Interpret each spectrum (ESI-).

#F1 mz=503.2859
59.014:100[C2H3O2-] 112.986:39 113.061:38[C6H9O2-] 179.066:32 249.274:38
Interpretation: Tentative composition C25H43O10-. Another ion of the same compound would help confirm this. Estimated probability 0.82. The spectrum may be mixed. RT 387 s. CE 30.

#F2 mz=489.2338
57.035:30[C3H5O-] 59.014:100[C2H3O2-] 75.084:32 87.009:37[C3H3O3-] 97.065:31[C6H9O-] 143.071:48[C7H11O3-] 261.219:29
Interpretation: Tentative composition C23H37O11-. A better scan would help confirm this. Estimated probability 0.71. The spectrum may be mixed. RT 388 s. CE 30.

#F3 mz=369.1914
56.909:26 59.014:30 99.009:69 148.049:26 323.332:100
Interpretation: Ion formula C19H29O7-; adduct and structure open. A better scan would help confirm this. The spectrum may be mixed. RT 388 s. CE 30.

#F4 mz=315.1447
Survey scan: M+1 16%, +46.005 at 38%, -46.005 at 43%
59.014:100[C2H3O2-] 87.009:33[C3H3O3-] 97.066:13[C6H9O-] 157.802:12 165.979:13 254.124:12 315.145:29[precursor]
Interpretation: Tentative composition C15H23O7-. Estimated probability 0.79. RT 388 s. CE 30.

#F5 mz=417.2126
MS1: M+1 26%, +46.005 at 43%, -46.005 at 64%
59.014:100[C2H3O2-] 85.773:10 87.009:10[C3H3O3-] 162.751:10 222.278:10
Interpretation: Tentative composition C20H33O9-. Estimated probability 0.85. RT 389 s. CE 30.

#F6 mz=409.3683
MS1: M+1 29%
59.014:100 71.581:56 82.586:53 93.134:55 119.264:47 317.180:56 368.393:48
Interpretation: Tentative composition C26H49O3-. Much of the strong signal is not assigned to this ion. RT 389 s. CE 30.

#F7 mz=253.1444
50.910:12 66.891:12 118.987:12 171.103:11[C9H15O3- loss of C5H6O] 209.155:100[C13H21O2- loss of CO2]
Interpretation: Ion C14H21O4-, likely [M-H]- of C14H22O4; structure open. Estimated probability 0.75. The spectrum may be mixed. RT 389 s. CE 30.
Chance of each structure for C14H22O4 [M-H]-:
C=C1C(=O)OC(CCCCCCCC)C1C(=O)O 0.26
4-methyl-2-octyl-5-oxo-2H-furan-3-carboxylic acid, CCCCCCCCC1OC(=O)C(C)=C1C(=O)O 0.04
something else 0.70

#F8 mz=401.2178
59.014:100[C2H3O2-] 99.045:18[C5H7O2-] 103.011:13 213.903:15 215.003:16
Interpretation: Tentative composition C20H33O8-. Estimated probability 0.89. The spectrum may be mixed. RT 389 s. CE 30.

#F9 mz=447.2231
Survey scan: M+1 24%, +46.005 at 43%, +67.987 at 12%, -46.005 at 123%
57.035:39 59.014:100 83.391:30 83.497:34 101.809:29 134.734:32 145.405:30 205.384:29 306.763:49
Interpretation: Tentative composition C21H35O10-. Much of the strong signal is not assigned to this ion. RT 389 s. CE 30.

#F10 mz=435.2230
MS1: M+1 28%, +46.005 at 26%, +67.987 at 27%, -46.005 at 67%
57.035:96[C3H5O-] 59.014:100[C2H3O2-] 113.061:65[C6H9O2-] 147.149:53 226.160:61
Interpretation: Tentative composition C20H35O10-. Estimated probability 0.64. RT 389 s. CE 30.

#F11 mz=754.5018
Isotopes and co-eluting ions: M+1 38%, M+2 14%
104.981:11 140.012:9[C2H7NO4P-] 224.973:10 281.250:40 293.212:100[C18H29O3-] 294.219:15 301.218:11 303.233:18[C20H31O2-] 754.508:18[precursor]
Interpretation: Ion C41H73NO9P-, likely [M-H]- of C41H74NO9P; structure open. Estimated probability 0.84. RT 389 s. CE 30.

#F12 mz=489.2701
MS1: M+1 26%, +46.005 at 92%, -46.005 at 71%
59.014:100[C2H3O2-] 76.153:36 86.115:37 87.009:53[C3H3O3-] 130.259:36 162.764:39
Interpretation: Tentative composition C24H41O10-. Another ion of the same compound would help confirm this. Estimated probability 0.83. RT 391 s. CE 30.

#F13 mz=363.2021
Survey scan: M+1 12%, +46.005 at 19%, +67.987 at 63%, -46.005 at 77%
59.014:100[C2H3O2-] 359.269:39
Interpretation: Ion formula C17H31O8-; adduct and structure open. A better scan would help confirm this. Estimated probability 0.95. RT 391 s. CE 30.

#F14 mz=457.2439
59.014:100[C2H3O2-] 91.927:21 161.778:20 283.268:20
Interpretation: Tentative composition C23H37O9-. A better scan would help confirm this. Estimated probability 0.80. The spectrum may be mixed. RT 391 s. CE 30.

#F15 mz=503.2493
59.014:100[C2H3O2-] 145.075:26 148.598:27 210.137:27
Interpretation: Tentative composition C24H39O11-. Another ion of the same compound would help confirm this. Estimated probability 0.80. The spectrum may be mixed. RT 391 s. CE 30.

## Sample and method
Organism or sample type: Caenorhabditis elegans
Acquired on: Thermo Orbitrap ID-X Tribrid
Sample metadata: time: day 1 adult; medium: NGM plates with OP50, 51 mM NaCl; genotype: wild type; method: negative mode lipidomics, C18; material: whole worms (day 1 adults); sample source: C.Elegans tissue
Data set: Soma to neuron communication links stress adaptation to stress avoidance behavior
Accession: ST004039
